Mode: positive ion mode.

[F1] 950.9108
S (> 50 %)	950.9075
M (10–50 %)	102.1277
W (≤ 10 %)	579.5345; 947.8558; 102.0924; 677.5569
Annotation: Best ion formula, uncertain: C60H120NO6+. Observed at 10.9 min.

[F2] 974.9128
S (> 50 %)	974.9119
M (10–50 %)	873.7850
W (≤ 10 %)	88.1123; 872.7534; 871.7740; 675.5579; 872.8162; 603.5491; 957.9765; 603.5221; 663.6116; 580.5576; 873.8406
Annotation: Best ion formula, uncertain: C62H120NO6+. Observed at 10.9 min.

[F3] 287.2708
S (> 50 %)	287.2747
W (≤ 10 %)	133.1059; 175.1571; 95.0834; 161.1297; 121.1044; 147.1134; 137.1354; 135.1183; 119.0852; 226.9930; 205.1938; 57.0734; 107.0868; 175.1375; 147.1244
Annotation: No annotation. Observed at 10.9 min.

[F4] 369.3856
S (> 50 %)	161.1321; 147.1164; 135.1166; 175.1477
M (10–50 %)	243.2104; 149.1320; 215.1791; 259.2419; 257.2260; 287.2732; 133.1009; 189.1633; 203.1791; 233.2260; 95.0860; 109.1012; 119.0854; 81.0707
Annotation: Fragments with one fitting formula: 161.1321 C12H17+, 147.1164 C11H15+, 135.1166 C10H15+. Observed at 10.9 min.

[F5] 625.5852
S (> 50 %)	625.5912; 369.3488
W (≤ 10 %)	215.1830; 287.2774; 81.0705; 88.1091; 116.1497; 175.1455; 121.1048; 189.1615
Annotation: Fragments with one fitting formula: 81.0705 C6H9+. Ranked ion formulas (unconfirmed): C38H77N2O4+, score 0.12. Observed at 10.9 min.

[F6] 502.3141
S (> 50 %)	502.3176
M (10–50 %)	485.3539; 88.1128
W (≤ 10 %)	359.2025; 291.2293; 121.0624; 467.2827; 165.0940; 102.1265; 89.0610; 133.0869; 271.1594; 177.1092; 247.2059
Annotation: Fragments with one fitting formula: 102.1265 C6H16N+, 88.1128 C5H14N+. Observed at 11.0 min.

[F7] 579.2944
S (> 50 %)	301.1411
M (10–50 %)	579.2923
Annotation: Best ion formula, uncertain: C32H44NaO8+. A better scan would help confirm this. Observed at 11.1 min.

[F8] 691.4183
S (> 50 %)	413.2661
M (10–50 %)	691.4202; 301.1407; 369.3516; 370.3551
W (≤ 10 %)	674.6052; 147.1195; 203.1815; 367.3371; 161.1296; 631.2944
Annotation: Best ion formula, uncertain: C40H60NaO8+. Observed at 11.1 min.

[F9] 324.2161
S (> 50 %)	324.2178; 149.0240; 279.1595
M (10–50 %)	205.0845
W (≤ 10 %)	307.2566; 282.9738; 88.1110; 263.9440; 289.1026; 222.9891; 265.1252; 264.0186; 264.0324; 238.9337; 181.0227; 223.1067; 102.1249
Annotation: Fragments with one fitting formula: 88.1110 C5H14N+. Ranked ion formulas (unconfirmed): C18H30NO4+, score 0.53. Top candidate: [M+H]+ of C18H29NO4. Observed at 11.1 min.

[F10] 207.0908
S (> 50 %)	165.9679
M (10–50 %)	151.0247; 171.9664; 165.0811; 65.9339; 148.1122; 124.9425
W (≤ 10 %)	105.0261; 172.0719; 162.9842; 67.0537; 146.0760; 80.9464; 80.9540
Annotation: Likely inorganic or metal-containing ion. A better scan would help confirm this. Observed at 11.3 min.

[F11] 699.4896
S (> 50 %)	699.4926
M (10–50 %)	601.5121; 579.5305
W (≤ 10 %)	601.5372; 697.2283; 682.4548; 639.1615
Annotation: Neutral losses: H3PO4 to 601.5121. C37H73NaO8P+; most likely C37H73O8P as [M+Na]+. No structure assigned. A better scan would help confirm this. Observed at 11.4 min.

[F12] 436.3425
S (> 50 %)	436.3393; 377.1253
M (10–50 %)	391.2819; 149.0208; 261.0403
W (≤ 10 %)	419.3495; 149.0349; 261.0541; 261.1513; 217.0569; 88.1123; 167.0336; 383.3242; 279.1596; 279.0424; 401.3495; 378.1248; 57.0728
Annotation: Best ion formula, uncertain: C26H46NO4+. This spectrum alone may not be enough to confirm it. Observed at 11.6 min.

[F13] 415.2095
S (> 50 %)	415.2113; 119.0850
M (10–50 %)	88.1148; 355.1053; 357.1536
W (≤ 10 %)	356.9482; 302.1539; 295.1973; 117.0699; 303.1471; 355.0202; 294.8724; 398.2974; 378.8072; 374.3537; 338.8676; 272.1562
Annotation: Best ion formula, uncertain: C22H32NaO6+. Observed at 11.6 min.

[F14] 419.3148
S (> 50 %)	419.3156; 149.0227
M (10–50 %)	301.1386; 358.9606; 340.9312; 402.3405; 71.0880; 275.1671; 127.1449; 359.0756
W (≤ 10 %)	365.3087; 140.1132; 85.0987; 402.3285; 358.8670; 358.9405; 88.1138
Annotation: C26H43O4+; most likely C26H42O4 as [M+H]+. No structure assigned. Observed at 11.7 min.

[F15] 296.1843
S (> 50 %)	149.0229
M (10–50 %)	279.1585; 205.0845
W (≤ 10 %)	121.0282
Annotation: Neutral losses: NH3 to 279.1585. Likely Dibutyl phthalate, CCCCOC(=O)c1ccccc1C(=O)OCCCC or a close isomer (C16H22O4, [M+NH4]+). Observed at 11.7 min.
Ranked candidates for C16H22O4 [M+NH4]+: Dibutyl phthalate, CCCCOC(=O)c1ccccc1C(=O)OCCCC, p=0.45 | Diisobutyl phthalate, CC(C)COC(=O)c1ccccc1C(=O)OCC(C)C, p=0.03 | something else, p=0.52

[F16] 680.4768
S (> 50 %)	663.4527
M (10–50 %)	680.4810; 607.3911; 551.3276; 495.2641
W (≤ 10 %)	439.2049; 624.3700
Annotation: [M+NH4]+ of C42H63O4P, probably Tris(2,4-di-tert-butylphenyl)phosphate, CC(C)(C)c1ccc(OP(=O)(Oc2ccc(C(C)(C)C)cc2C(C)(C)C)Oc2ccc(C(C)(C)C)cc2C(C)(C)C)c(C(C)(C)C)c1. Observed at 12.2 min.
Ranked candidates for C42H63O4P [M+NH4]+: Tris(2,4-di-tert-butylphenyl)phosphate, CC(C)(C)c1ccc(OP(=O)(Oc2ccc(C(C)(C)C)cc2C(C)(C)C)Oc2ccc(C(C)(C)C)cc2C(C)(C)C)c(C(C)(C)C)c1, p=0.73 | tris(3,5-ditert-butylphenyl) phosphate, CC(C)(C)c1cc(OP(=O)(Oc2cc(C(C)(C)C)cc(C(C)(C)C)c2)Oc2cc(C(C)(C)C)cc(C(C)(C)C)c2)cc(C(C)(C)C)c1, p=0.04 | something else, p=0.23

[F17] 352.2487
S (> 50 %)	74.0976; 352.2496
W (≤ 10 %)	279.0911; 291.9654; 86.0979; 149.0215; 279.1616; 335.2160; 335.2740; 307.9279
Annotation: The ion is C20H34NO4+. A better scan would help confirm this. Observed at 12.3 min.

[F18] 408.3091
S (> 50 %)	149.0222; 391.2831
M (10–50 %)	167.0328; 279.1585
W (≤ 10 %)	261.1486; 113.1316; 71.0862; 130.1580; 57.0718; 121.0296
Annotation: Neutral losses: NH3 to 391.2831. C24H42NO4+; most likely C24H38O4 as [M+NH4]+. No structure assigned. Observed at 12.4 min.
Ranked candidates for C24H38O4 [M+NH4]+: Bis(2-ethylhexyl) terephthalate, CCCCC(CC)COC(=O)c1ccc(C(=O)OCC(CC)CCCC)cc1, p=0.30 | bis(2-ethylhexyl) benzene-1,3-dicarboxylate, CCCCC(CC)COC(=O)c1cccc(C(=O)OCC(CC)CCCC)c1, p=0.09 | dioctyl benzene-1,4-dicarboxylate, CCCCCCCCOC(=O)c1ccc(C(=O)OCCCCCCCC)cc1, p=0.06 | bis(6-methylheptyl) benzene-1,3-dicarboxylate, CC(C)CCCCCOC(=O)c1cccc(C(=O)OCCCCCC(C)C)c1, p=0.04 | dioctyl benzene-1,3-dicarboxylate, CCCCCCCCOC(=O)c1cccc(C(=O)OCCCCCCCC)c1, p=0.04 | something else, p=0.47

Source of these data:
This injection: method: positive mode QTOF; run type: pooled QC
Project: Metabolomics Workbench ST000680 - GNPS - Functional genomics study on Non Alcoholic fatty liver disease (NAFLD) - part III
